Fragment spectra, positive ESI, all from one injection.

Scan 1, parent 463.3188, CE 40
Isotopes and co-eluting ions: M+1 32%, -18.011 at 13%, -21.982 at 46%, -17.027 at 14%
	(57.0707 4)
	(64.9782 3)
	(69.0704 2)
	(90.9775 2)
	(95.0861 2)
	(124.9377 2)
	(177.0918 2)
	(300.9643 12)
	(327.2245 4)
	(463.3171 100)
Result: Best ion formula, uncertain: C29H44NaO3+. Another ion of the same compound would help confirm this. Observed at 611 s.

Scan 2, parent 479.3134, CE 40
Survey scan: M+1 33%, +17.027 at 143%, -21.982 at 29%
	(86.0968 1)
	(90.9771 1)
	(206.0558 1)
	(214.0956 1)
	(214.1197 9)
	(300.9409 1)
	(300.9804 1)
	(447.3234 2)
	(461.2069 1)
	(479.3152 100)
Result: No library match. No confident formula. Small ions: 86.0968 C5H12N+. Observed at 611 s.

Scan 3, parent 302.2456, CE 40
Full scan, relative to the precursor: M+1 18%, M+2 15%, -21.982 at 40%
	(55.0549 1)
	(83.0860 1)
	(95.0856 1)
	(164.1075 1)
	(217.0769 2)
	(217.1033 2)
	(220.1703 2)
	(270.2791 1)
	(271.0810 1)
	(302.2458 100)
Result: Composition C18H33NNaO+; not identified further. Another ion of the same compound would help confirm this. Observed at 612 s.

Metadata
Species: Triticum aestivum
Instrument: Thermo Q Exactive HF-X Orbitrap
This injection: method: positive polarity, C18; strain: Zhengmai 7698; extract: 80% methanol; material: grain; sample source: wheat grains; cultivar: ZM7698
Project: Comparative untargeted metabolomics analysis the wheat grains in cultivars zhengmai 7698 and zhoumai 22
